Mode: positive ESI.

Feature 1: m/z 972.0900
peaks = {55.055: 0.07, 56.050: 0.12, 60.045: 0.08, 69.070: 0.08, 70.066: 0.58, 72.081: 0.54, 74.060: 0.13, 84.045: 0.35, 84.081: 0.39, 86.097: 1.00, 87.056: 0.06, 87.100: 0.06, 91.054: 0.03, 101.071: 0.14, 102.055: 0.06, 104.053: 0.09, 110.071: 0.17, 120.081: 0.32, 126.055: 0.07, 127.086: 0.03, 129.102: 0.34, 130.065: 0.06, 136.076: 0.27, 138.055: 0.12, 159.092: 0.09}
Low-mass fragments fit 159.092 C10H11N2+, 138.055 C7H8NO2+, 136.076 C8H10NO+, 130.065 C9H8N+, 129.102 C6H13N2O+, 126.055 C6H8NO2+, 120.081 C8H10N+, 110.071 C5H8N3+, 102.055 C4H8NO2+, 101.071 C4H9N2O+, 87.056 C3H7N2O+, 86.097 C5H12N+, 84.081 C5H10N+, 84.045 C4H6NO+, 74.060 C3H8NO+, 72.081 C4H10N+, 70.066 C4H8N+, 69.070 C5H9+, 60.045 C2H6NO+, 56.050 C3H6N+, 55.055 C4H7+. Often a marker: 136.076 (tyrosine immonium), 120.081 (phenylalanine immonium), 110.071 (histidine immonium); isomers are possible. Retention 4.8 min.

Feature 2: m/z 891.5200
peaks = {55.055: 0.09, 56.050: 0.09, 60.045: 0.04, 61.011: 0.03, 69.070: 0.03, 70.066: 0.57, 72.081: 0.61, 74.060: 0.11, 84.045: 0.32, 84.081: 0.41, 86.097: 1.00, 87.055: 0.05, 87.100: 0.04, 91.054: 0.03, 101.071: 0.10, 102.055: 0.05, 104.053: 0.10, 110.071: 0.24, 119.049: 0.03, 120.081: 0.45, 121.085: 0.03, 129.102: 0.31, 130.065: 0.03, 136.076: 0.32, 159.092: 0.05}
Low-mass fragments fit 136.076 C8H10NO+, 129.102 C6H13N2O+, 120.081 C8H10N+, 110.071 C5H8N3+, 102.055 C4H8NO2+, 101.071 C4H9N2O+, 87.055 C3H7N2O+, 86.097 C5H12N+, 84.081 C5H10N+, 84.045 C4H6NO+, 74.060 C3H8NO+, 72.081 C4H10N+, 70.066 C4H8N+, 56.050 C3H6N+, 55.055 C4H7+. Often a marker: 136.076 (tyrosine immonium), 120.081 (phenylalanine immonium), 110.071 (histidine immonium); isomers are possible. Retention 5.4 min.

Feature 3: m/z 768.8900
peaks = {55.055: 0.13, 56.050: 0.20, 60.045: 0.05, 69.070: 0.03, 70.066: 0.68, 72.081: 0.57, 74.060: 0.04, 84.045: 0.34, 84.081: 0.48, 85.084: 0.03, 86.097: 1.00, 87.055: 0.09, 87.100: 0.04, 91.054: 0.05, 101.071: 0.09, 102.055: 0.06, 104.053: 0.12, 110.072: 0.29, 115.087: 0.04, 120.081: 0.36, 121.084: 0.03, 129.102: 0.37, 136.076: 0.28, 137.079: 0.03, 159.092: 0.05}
Low-mass fragments fit 159.092 C10H11N2+, 136.076 C8H10NO+, 129.102 C6H13N2O+, 120.081 C8H10N+, 110.072 C5H8N3+, 102.055 C4H8NO2+, 101.071 C4H9N2O+, 87.055 C3H7N2O+, 86.097 C5H12N+, 84.081 C5H10N+, 84.045 C4H6NO+, 72.081 C4H10N+, 70.066 C4H8N+, 60.045 C2H6NO+, 56.050 C3H6N+, 55.055 C4H7+. Often a marker: 136.076 (tyrosine immonium), 120.081 (phenylalanine immonium), 110.072 (histidine immonium); isomers are possible. Retention 5.4 min.

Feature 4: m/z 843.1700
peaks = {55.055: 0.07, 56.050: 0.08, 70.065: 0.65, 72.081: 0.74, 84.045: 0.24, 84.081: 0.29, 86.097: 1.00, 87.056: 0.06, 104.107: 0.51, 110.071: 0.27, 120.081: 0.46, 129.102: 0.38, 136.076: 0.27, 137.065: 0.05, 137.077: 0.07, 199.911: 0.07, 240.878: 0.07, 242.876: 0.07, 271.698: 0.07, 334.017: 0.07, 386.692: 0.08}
Low-mass fragments fit 136.076 C8H10NO+, 129.102 C6H13N2O+, 120.081 C8H10N+, 110.071 C5H8N3+, 104.107 C5H14NO+, 87.056 C3H7N2O+, 86.097 C5H12N+, 84.081 C5H10N+, 84.045 C4H6NO+, 72.081 C4H10N+, 70.065 C4H8N+, 56.050 C3H6N+, 55.055 C4H7+. Often a marker: 136.076 (tyrosine immonium), 120.081 (phenylalanine immonium), 110.071 (histidine immonium); isomers are possible. Retention 6.2 min.

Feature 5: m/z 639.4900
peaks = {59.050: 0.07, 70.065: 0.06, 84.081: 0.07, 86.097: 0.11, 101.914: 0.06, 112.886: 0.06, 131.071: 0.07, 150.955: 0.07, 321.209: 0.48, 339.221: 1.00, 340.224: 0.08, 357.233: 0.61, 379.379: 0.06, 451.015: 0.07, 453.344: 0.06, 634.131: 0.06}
Low-mass fragments fit 131.071 C6H11O3+, 86.097 C5H12N+, 84.081 C5H10N+, 70.065 C4H8N+, 59.050 C3H7O+. Retention 7.0 min.

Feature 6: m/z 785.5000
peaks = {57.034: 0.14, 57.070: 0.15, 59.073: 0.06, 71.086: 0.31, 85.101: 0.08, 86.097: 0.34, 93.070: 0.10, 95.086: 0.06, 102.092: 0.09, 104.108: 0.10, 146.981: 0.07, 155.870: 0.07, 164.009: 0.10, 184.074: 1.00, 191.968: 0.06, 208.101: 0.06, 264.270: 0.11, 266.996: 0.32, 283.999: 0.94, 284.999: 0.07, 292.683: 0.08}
Low-mass fragments fit 104.108 C5H14NO+, 102.092 C5H12NO+, 95.086 C7H11+, 93.070 C7H9+, 86.097 C5H12N+, 85.101 C6H13+, 71.086 C5H11+, 57.070 C4H9+, 57.034 C3H5O+. Retention 8.9 min.

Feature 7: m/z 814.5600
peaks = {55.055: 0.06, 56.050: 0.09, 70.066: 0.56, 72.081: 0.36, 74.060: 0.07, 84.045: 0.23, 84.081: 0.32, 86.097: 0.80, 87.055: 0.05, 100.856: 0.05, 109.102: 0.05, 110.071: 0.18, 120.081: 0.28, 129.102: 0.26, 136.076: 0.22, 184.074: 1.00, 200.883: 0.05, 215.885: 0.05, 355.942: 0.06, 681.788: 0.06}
Low-mass fragments fit 136.076 C8H10NO+, 129.102 C6H13N2O+, 120.081 C8H10N+, 110.071 C5H8N3+, 109.102 C8H13+, 87.055 C3H7N2O+, 86.097 C5H12N+, 84.081 C5H10N+, 84.045 C4H6NO+, 74.060 C3H8NO+, 72.081 C4H10N+, 70.066 C4H8N+, 56.050 C3H6N+, 55.055 C4H7+. Often a marker: 136.076 (tyrosine immonium), 120.081 (phenylalanine immonium), 110.071 (histidine immonium); isomers are possible. Retention 11.9 min.

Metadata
Species: Mus musculus
MS platform: Q Exactive
Sample: material: caecum; method: reverse phase C18, positive ESI, Q Exactive; extract: methanol-water (1:1)
Project: ABX 3D Mouse Plates 1-16
Keywords: 3DMouse
